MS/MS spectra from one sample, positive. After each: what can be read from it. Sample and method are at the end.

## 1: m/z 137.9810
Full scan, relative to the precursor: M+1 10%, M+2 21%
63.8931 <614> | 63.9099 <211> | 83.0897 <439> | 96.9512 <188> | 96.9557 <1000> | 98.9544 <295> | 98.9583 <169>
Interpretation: Reads as inorganic or metal-containing ion. A better scan would help confirm this. Confidence 0.78. tR 8 s. Energy setting: 15.

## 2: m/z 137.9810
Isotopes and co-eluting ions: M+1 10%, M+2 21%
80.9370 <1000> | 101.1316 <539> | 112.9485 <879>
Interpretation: Reads as inorganic or metal-containing ion. A better scan would help confirm this. Confidence 0.78. tR 8 s. Energy setting: 15.

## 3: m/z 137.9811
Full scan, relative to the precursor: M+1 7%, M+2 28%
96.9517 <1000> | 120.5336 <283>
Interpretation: Reads as inorganic or metal-containing ion. A better scan would help confirm this. Confidence 0.78. tR 10 s. Energy setting: 15.

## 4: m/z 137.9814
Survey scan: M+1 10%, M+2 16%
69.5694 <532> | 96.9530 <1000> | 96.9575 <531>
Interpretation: Reads as inorganic or metal-containing ion. A better scan would help confirm this. Confidence 0.78. tR 11 s. Energy setting: 15.

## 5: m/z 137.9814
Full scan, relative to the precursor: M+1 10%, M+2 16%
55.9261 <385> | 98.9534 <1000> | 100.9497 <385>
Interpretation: Reads as inorganic or metal-containing ion. A better scan would help confirm this. Confidence 0.78. tR 11 s. Energy setting: 15.

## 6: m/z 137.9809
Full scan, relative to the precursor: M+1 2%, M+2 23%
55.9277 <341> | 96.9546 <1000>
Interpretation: Reads as inorganic or metal-containing ion. A better scan would help confirm this. Confidence 0.78. tR 13 s. Energy setting: 15.

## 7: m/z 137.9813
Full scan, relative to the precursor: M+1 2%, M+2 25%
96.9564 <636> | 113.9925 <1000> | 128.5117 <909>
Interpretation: Reads as inorganic or metal-containing ion. A better scan would help confirm this. Confidence 0.78. tR 18 s. Energy setting: 15.

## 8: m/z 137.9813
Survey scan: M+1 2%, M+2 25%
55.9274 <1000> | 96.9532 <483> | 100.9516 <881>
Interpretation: Reads as inorganic or metal-containing ion. Confidence 0.80. tR 19 s. Energy setting: 15.

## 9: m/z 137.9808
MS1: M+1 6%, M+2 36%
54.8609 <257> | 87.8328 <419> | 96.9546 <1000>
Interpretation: Reads as inorganic or metal-containing ion. A better scan would help confirm this. Confidence 0.78. tR 20 s. Energy setting: 15.

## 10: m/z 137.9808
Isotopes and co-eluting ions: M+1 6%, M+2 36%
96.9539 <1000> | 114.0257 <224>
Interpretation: Reads as inorganic or metal-containing ion. A better scan would help confirm this. Confidence 0.78. tR 20 s. Energy setting: 15.

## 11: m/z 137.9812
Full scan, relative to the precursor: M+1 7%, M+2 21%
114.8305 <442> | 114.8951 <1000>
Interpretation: Reads as inorganic or metal-containing ion. A better scan would help confirm this. Confidence 0.78. tR 21 s. Energy setting: 15.

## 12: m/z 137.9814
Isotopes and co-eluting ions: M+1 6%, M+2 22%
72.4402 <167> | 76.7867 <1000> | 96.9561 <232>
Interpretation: Reads as inorganic or metal-containing ion. A better scan would help confirm this. Confidence 0.78. tR 25 s. Energy setting: 15.

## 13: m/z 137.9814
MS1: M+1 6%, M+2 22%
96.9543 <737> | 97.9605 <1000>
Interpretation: Reads as inorganic or metal-containing ion. A better scan would help confirm this. Confidence 0.78. tR 26 s. Energy setting: 15.

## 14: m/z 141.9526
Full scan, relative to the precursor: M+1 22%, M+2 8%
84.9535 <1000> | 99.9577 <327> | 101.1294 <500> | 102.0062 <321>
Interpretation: Reads as inorganic or metal-containing ion. A better scan would help confirm this. Confidence 0.78. tR 29 s. Energy setting: 15.

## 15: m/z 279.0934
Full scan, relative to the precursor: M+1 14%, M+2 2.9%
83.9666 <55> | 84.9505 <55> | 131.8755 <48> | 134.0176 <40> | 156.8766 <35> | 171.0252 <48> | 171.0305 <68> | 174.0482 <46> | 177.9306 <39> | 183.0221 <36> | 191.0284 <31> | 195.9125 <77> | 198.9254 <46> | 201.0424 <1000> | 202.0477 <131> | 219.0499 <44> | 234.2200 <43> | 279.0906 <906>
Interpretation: [M+H]+ of C18H15OP, probably Triphenylphosphine oxide, O=P(c1ccccc1)(c1ccccc1)c1ccccc1. Some main peaks are unassigned, so the spectrum may be mixed. tR 37 s. Energy setting: 15.

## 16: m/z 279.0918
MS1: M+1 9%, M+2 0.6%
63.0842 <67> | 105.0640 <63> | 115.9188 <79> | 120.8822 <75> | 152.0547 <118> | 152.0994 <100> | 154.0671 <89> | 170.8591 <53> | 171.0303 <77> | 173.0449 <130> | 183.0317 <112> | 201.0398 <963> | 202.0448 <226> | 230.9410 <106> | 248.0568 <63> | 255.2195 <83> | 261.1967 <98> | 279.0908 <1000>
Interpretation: Ion formula probably C18H16OP+. Some main peaks are unassigned, so the spectrum may be mixed. tR 122 s. Energy setting: 15.

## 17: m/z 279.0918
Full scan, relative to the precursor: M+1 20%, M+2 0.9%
61.0718 <40> | 128.0556 <88> | 129.0594 <32> | 129.0639 <78> | 152.9172 <35> | 155.0065 <45> | 167.0020 <83> | 171.0325 <97> | 172.0353 <61> | 173.0472 <61> | 174.0484 <39> | 183.0278 <143> | 201.0431 <968> <C12H10OP+ loss of C6H6> | 201.1554 <46> | 202.0469 <107> | 208.9540 <43> | 228.9414 <41> | 279.0934 <1000> <C18H16OP+ (precursor)>
Interpretation: [M+H]+ of C18H15OP; best candidate, uncertain: Triphenylphosphine oxide, O=P(c1ccccc1)(c1ccccc1)c1ccccc1. Likely class: Benzene and substituted derivatives. A better scan would help confirm this. Confidence 0.70. tR 150 s. Energy setting: 15.
Ranked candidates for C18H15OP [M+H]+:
- Triphenylphosphine oxide, O=P(c1ccccc1)(c1ccccc1)c1ccccc1: 0.70
- other: 0.30

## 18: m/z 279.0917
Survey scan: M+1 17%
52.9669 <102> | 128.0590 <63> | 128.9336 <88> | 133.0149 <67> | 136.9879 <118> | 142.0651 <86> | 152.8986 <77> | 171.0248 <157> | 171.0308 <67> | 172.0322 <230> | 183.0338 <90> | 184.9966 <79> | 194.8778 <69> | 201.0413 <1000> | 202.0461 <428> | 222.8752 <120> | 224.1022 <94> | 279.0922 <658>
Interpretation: Ion formula probably C18H16OP+. Some main peaks are unassigned, so the spectrum may be mixed. tR 186 s. Energy setting: 15.

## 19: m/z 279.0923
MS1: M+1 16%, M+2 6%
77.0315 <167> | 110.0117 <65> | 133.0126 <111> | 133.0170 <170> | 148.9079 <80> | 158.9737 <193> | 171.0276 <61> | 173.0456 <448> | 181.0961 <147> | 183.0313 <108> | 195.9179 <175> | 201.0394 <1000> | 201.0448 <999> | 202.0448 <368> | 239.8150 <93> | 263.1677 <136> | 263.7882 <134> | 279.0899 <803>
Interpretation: The ion is C18H16OP+. Some main peaks are unassigned, so the spectrum may be mixed. tR 228 s. Energy setting: 15.

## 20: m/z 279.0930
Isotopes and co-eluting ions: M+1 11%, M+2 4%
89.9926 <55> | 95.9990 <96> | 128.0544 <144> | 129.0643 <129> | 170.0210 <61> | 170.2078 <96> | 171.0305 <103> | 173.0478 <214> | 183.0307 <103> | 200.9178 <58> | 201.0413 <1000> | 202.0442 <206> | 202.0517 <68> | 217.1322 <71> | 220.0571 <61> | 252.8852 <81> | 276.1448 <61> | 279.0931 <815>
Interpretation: [M+H]+ of C18H15OP; best candidate, uncertain: Triphenylphosphine oxide, O=P(c1ccccc1)(c1ccccc1)c1ccccc1. Some main peaks are unassigned, so the spectrum may be mixed. tR 254 s. Energy setting: 15.

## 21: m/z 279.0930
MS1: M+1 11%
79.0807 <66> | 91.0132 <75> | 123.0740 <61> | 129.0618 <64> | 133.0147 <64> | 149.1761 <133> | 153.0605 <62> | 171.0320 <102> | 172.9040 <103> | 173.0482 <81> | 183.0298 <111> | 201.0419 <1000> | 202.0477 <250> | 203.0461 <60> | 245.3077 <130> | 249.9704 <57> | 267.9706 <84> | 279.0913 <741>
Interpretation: The ion is C18H16OP+. Some main peaks are unassigned, so the spectrum may be mixed. tR 363 s. Energy setting: 15.

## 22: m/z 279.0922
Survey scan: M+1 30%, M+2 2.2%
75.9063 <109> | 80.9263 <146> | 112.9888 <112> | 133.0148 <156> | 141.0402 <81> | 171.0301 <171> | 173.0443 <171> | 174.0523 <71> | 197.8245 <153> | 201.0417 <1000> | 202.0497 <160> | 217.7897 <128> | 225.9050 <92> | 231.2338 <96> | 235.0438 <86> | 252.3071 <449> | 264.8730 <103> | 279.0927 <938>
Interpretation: Ion formula probably C18H16OP+. Some main peaks are unassigned, so the spectrum may be mixed. tR 449 s. Energy setting: 15.

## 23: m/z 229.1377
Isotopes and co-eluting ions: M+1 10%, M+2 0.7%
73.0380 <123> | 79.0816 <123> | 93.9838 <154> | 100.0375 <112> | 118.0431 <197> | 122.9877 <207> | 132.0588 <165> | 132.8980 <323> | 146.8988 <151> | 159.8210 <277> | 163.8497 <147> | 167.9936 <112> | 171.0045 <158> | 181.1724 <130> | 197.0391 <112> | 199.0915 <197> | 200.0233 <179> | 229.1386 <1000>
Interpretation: Unassigned. tR 471 s. Energy setting: 15.

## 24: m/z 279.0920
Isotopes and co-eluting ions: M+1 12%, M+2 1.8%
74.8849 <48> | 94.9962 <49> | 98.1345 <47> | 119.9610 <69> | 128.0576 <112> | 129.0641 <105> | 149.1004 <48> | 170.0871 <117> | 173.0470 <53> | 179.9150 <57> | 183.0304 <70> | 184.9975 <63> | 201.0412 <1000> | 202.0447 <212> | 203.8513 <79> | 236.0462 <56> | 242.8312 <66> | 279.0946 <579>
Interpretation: Ion formula probably C18H16OP+. Some main peaks are unassigned, so the spectrum may be mixed. tR 479 s. Energy setting: 15.

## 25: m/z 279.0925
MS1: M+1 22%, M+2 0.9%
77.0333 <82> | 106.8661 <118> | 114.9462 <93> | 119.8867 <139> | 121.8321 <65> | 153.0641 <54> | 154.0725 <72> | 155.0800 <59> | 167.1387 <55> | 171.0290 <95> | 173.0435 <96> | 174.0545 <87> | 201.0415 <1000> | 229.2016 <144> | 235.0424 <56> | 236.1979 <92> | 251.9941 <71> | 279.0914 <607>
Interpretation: The ion is C18H16OP+. Some main peaks are unassigned, so the spectrum may be mixed. tR 502 s. Energy setting: 15.

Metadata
MS platform: Waters SYNAPT G2-S
